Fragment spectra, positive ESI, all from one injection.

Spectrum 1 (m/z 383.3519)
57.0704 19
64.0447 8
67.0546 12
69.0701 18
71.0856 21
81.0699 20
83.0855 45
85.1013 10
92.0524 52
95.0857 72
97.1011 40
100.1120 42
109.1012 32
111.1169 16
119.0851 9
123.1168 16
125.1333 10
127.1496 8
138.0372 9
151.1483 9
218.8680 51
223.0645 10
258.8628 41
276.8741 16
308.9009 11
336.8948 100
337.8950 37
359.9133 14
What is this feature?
Best ion formula, uncertain: C24H47O3+. Some main peaks are unassigned, so the spectrum may be mixed. RT 8.9 min.

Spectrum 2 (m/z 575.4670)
55.0548 31 C4H7+
57.0704 35 C4H9+
67.0546 61 C5H7+
69.0701 47 C5H9+
71.0858 51 C5H11+
81.0700 100 C6H9+
83.0857 46 C6H11+
85.1014 15 C6H13+
93.0700 42 C7H9+
95.0856 98 C7H11+
97.1012 48 C7H13+
99.0802 15 C6H11O+
105.0700 26 C8H9+
107.0857 31 C8H11+
109.1014 53 C8H13+
111.0442 13 C6H7O2+
121.1014 32 C9H13+
123.1168 31 C9H15+
125.0961 41 C8H13O+
131.0856 13 C10H11+
133.1006 23 C10H13+
135.1167 13 C10H15+
147.1165 11 C11H15+
149.1325 14 C11H17+
161.1330 15 C12H17+
389.3398 76
461.3622 12 C29H49O4+ (loss of C7H14O)
557.4593 25
Best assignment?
Best ion formula, uncertain: C36H63O5+. RT 8.8 min.

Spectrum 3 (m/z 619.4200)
59.0497 100 C3H7O+
67.0546 18 C5H7+
69.0339 14 C4H5O+
70.9400 12
81.0701 20 C6H9+
87.0444 14 C4H7O2+
89.0597 48
95.0856 20 C7H11+
101.0601 18 C5H9O2+
111.0440 21 C6H7O2+
117.0913 18 C6H13O2+
139.1112 13 C9H15O+
175.1326 14 C9H19O3+
365.6786 14
Identity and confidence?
Best ion formula, uncertain: C36H59O8+. RT 8.8 min.

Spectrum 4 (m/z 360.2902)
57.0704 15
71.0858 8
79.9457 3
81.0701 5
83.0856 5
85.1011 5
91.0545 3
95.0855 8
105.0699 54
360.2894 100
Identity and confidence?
Candidate ion formulas, none certain: C23H38NO2+ (94% of fragment height). The first would be C23H37NO2 as [M+H]+. Under C23H38NO2+: assigned ions: 105.0699 C8H9+, 95.0855 C7H11+, 91.0545 C7H7+, 85.1011 C6H13+, 83.0856 C6H11+, 81.0701 C6H9+, 71.0858 C5H11+, 57.0704 C4H9+. RT 8.8 min.

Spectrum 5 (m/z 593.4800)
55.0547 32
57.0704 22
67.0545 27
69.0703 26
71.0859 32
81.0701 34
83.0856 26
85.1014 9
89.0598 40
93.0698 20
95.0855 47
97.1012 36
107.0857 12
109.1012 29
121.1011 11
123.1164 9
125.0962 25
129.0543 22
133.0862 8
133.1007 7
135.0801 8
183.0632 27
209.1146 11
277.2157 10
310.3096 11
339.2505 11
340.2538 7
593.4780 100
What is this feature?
By mass alone: 135.0801 C9H11O+, 133.1007 C10H13+, 133.0862 C6H13O3+, 129.0543 C6H9O3+, 125.0962 C8H13O+, 123.1164 C9H15+, 121.1011 C9H13+, 109.1012 C8H13+, 107.0857 C8H11+, 97.1012 C7H13+, 95.0855 C7H11+, 93.0698 C7H9+, 89.0598 C4H9O2+, 85.1014 C6H13+, 83.0856 C6H11+, 81.0701 C6H9+, 71.0859 C5H11+, 69.0703 C5H9+, 67.0545 C5H7+, 57.0704 C4H9+, 55.0547 C4H7+. Commonly read as 133.0862 (polyethylene glycol unit), 89.0598 (polyethylene glycol unit), though other structures fit. RT 8.8 min.

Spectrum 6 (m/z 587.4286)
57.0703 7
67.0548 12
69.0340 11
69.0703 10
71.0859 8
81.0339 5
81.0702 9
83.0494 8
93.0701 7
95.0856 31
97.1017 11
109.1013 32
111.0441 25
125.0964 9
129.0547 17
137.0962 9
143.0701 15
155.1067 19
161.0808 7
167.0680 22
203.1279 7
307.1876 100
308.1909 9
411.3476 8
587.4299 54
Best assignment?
Candidate ion formulas, none certain: C34H60NaO6+ (96% of fragment height). By mass alone: 161.0808 C7H13O4+, 155.1067 C9H15O2+, 143.0701 C7H11O3+, 137.0962 C9H13O+, 129.0547 C6H9O3+, 125.0964 C8H13O+, 111.0441 C6H7O2+, 109.1013 C8H13+, 97.1017 C7H13+, 95.0856 C7H11+, 93.0701 C7H9+, 83.0494 C5H7O+, 81.0702 C6H9+, 81.0339 C5H5O+, 71.0859 C5H11+, 69.0703 C5H9+, 69.0340 C4H5O+, 67.0548 C5H7+, 57.0703 C4H9+. RT 8.8 min.

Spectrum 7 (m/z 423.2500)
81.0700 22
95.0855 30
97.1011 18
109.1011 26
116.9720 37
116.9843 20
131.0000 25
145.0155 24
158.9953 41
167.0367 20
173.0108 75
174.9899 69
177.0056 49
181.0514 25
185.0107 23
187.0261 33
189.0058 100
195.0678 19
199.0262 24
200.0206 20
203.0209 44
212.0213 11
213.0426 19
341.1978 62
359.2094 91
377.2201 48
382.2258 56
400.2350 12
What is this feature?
By mass alone: 109.1011 C8H13+, 97.1011 C7H13+, 95.0855 C7H11+, 81.0700 C6H9+. RT 8.8 min.

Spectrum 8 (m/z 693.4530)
57.0341 9 C3H5O+
57.0703 6 C4H9+
59.0496 59 C3H7O+
67.0548 5 C5H7+
69.0702 6 C5H9+
81.0701 7 C6H9+
83.0859 5 C6H11+
85.1014 6 C6H13+
89.0598 10
95.0853 6 C7H11+
97.1014 9 C7H13+
99.0803 9 C6H11O+
101.0599 5 C5H9O2+
111.0440 8 C6H7O2+
115.0754 9 C6H11O2+
117.0911 7 C6H13O2+
117.8853 5
122.9496 6
125.0961 11 C8H13O+
189.1125 7 C9H17O4+
211.0939 34 C9H16NaO4+
221.0202 5
227.1298 17
333.7925 6
408.3491 5
437.2112 8
505.3500 22 C28H50NaO6+ (loss of C9H16O4)
693.4553 100 precursor
Identity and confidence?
Best ion formula, uncertain: C37H66NaO10+. RT 8.9 min.

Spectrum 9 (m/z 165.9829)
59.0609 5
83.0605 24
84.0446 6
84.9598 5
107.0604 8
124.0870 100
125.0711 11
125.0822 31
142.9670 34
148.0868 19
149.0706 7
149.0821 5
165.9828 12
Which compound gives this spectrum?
Not annotated. RT 8.8 min.

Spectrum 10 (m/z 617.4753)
337.2347 5 C18H34NaO4+
339.2507 100 C18H36NaO4+
340.2540 9
617.4755 59 precursor
Annotation?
Best ion formula, uncertain: C36H66NaO6+. This scan alone may not settle the call. RT 8.9 min.

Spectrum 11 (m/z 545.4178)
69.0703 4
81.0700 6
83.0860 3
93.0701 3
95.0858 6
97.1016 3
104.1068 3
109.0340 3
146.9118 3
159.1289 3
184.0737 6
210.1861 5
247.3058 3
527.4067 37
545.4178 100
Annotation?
Best ion formula, uncertain: C34H57O5+. This scan alone may not settle the call. RT 8.9 min.

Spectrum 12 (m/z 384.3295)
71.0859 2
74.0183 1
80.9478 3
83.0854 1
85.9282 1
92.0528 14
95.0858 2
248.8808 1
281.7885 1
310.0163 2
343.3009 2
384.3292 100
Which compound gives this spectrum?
Candidate ion formulas, none certain: C23H46NOS+ (53% of fragment height). By mass alone: 95.0858 C7H11+, 83.0854 C6H11+, 71.0859 C5H11+. RT 8.8 min.

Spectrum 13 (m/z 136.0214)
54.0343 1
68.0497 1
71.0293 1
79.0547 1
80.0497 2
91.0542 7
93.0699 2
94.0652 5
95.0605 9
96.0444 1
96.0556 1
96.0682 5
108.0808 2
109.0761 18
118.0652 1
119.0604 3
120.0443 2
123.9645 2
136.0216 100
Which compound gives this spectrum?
Best ion formula, uncertain: C7H6NS+. This spectrum alone may not be enough to confirm it. RT 8.8 min.

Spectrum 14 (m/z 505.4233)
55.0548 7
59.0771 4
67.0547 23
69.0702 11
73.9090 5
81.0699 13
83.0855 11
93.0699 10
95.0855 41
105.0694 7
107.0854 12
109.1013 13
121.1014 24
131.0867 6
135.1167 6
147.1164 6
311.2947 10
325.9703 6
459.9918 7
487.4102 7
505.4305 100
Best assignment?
Candidate ion formulas, none certain: C32H57O4+ (77% of fragment height). Under C32H57O4+: fragments: 311.2947 C20H39O2+, 147.1164 C11H15+, 135.1167 C10H15+, 121.1014 C9H13+, 109.1013 C8H13+, 107.0854 C8H11+, 105.0694 C8H9+, 95.0855 C7H11+, 93.0699 C7H9+, 83.0855 C6H11+, 81.0699 C6H9+, 69.0702 C5H9+, 67.0547 C5H7+, 55.0548 C4H7+. RT 8.9 min.

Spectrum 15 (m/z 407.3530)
55.0548 14 C4H7+
57.0704 35 C4H9+
67.0547 48 C5H7+
69.0704 67 C5H9+
71.0858 11 C5H11+
79.0544 12 C6H7+
81.0700 89 C6H9+
83.0856 72 C6H11+
91.0543 12 C7H7+
93.0699 59 C7H9+
95.0855 100 C7H11+
97.0642 11 C6H9O+
97.1010 49 C7H13+
105.0701 10 C8H9+
107.0855 33 C8H11+
109.1012 55 C8H13+
111.1168 28 C8H15+
119.0856 16 C9H11+
121.1012 77 C9H13+
123.1169 28 C9H15+
133.1010 16 C10H13+
135.1167 52 C10H15+
147.1170 32 C11H15+
149.1329 10 C11H17+
151.1119 10 C10H15O+
161.1326 27 C12H17+
289.2534 9 C20H33O+ (loss of C6H14O2)
389.3427 45 C26H45O2+ (loss of H2O)
Which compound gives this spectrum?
The ion is C26H47O3+. RT 8.8 min.

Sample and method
Species: Mus musculus
Mass spectrometer: Q Exactive
Treatment: control (no sleep deprivation)
Health: healthy
Extract: methanol-water (4:1)
Method: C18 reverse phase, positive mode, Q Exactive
Material: serum
Strain: C57BL/6N
Data set: ONR Primary - plasma
Repository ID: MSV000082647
